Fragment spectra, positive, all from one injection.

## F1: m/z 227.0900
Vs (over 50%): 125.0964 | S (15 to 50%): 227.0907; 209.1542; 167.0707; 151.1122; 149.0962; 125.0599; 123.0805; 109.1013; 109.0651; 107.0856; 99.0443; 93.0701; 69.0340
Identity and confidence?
Low-mass fragments fit 167.0707 C9H11O3+, 151.1122 C10H15O+, 149.0962 C10H13O+, 125.0964 C8H13O+, 125.0599 C7H9O2+, 123.0805 C8H11O+, 109.1013 C8H13+, 109.0651 C7H9O+, 107.0856 C8H11+, 99.0443 C5H7O2+, 93.0701 C7H9+, 69.0340 C4H5O+. No formula scored well. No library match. RT = 1.5 min

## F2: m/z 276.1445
Vs (over 50%): 116.0343 [C4H6NO3+ (C8H16O3 lost)] | S (15 to 50%): 162.0398 [C5H8NO5+ (C7H14O lost)] | M (4 to 15%): 269.7180; 188.0703 [C11H10NO2+ (CH12O4 lost)]; 134.0455 [C4H8NO4+ (C8H14O2 lost)]; 99.0442 [C5H7O2+ (C7H15NO4 lost)]; 93.9161; 88.0393 [C3H6NO2+ (C9H16O4 lost)]; 70.0290 [C3H4NO+]; 60.0449 [C2H6NO+]
Best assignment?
C12H22NO6+; most likely C12H21NO6 as [M+H]+. No structure assigned. (p = 0.89). RT = 1.6 min

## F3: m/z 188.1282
Vs (over 50%): 74.0240 [C2H4NO2+ (C7H14O lost)] | S (15 to 50%): 142.1229 [C8H16NO+ (CH2O2 lost)]; 115.1118 [C7H15O+ (C2H3NO2 lost)]; 99.0806 [C6H11O+ (C3H7NO2 lost)]; 97.1016 [C7H13+ (C2H5NO3 lost)]; 71.0859 [C5H11+ (C4H7NO3 lost)] | M (4 to 15%): 188.1285 [C9H18NO3+ (precursor)]; 129.0914 [C7H13O2+ (C2H5NO lost)]; 124.0844; 77.9843; 55.0548 [C4H7+ (C5H11NO3 lost)] | W (up to 4%): 156.0376; 146.0603; 142.0586
What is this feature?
Tentatively 2-amino-4-oxononanoic acid, CCCCCC(=O)CC(N)C(=O)O (C9H17NO3, [M+H]+). (p = 0.69). RT = 1.6 min.
Chance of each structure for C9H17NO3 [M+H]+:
2-amino-4-oxononanoic acid, CCCCCC(=O)CC(N)C(=O)O 0.69
other 0.31

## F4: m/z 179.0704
Vs (over 50%): 147.0441 [C9H7O2+ (CH4O lost)] | S (15 to 50%): 119.0494 [C8H7O+ (C2H4O2 lost)] | M (4 to 15%): 179.0704 [C10H11O3+ (precursor)]; 161.0960; 161.0599 [C10H9O2+ (H2O lost)]; 151.1118; 137.0963; 137.0601 [C8H9O2+ (C2H2O lost)]; 133.1013; 133.0644 [C9H9O+ (CH2O2 lost)]; 119.0855; 107.0494 [C7H7O+ (C3H4O2 lost)]; 105.0699 [C8H9+ (C2H2O3 lost)]; 91.0543 [C7H7+ (C3H4O3 lost)]
Best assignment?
Tentatively Methyl 4-hydroxycinnamate, COC(=O)C=Cc1ccc(O)cc1 or a related isomer (C10H10O3, [M+H]+). (p = 0.53). RT = 1.6 min.
Chance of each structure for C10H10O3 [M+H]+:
Methyl 4-hydroxycinnamate, COC(=O)C=Cc1ccc(O)cc1 0.39
Coniferyl aldehyde, COc1cc(C=CC=O)ccc1O 0.07
other 0.54

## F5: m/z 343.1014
Vs (over 50%): 181.0496 [C9H9O4+ (C6H10O5 lost)] | M (4 to 15%): 340.7094; 233.1227; 163.0757 [C10H11O2+ (C5H8O7 lost)]; 109.0289 [C6H5O2+]; 105.0336 [C7H5O+]; 81.0337 [C5H5O+]
Which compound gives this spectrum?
Likely COc1cc(C(=O)OCC2OC(O)C(O)C(O)C2O)cc(OC)c1O or a close isomer (C15H20O10, [M+H-H2O]+). (p = 0.71). RT = 1.6 min.
Chance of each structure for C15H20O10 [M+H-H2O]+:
COc1cc(C(=O)OCC2OC(O)C(O)C(O)C2O)cc(OC)c1O 0.71
other 0.29

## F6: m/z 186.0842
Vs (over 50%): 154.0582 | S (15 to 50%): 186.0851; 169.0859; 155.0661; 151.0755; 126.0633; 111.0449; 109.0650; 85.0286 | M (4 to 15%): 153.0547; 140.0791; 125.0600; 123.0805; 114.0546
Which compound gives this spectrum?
The ion is C9H13O4+. The selected precursor is its M+1 isotope peak. RT = 1.6 min

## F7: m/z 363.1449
Vs (over 50%): 167.0704 [C9H11O3+ (C10H12O4 lost)] | S (15 to 50%): 311.9687 | M (4 to 15%): 181.0499 [C9H9O4+ (C10H14O3 lost)]; 77.9889; 64.0835
Which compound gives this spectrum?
C19H23O7+; most likely C19H22O7 as [M+H]+. No structure assigned. A better scan would help confirm this. (p = 0.89). RT = 1.7 min

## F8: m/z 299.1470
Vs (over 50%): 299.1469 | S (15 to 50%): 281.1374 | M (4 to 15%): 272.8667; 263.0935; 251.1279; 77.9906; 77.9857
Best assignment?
The ion is C13H24NaO6+. A better scan would help confirm this. RT = 1.7 min

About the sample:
Sample origin: Homo sapiens
Acquired on: Q Exactive
Material: skin swab
Dataset: Pharm vs Control Skin study
Tags: Skin, Metabolomics, Drugs
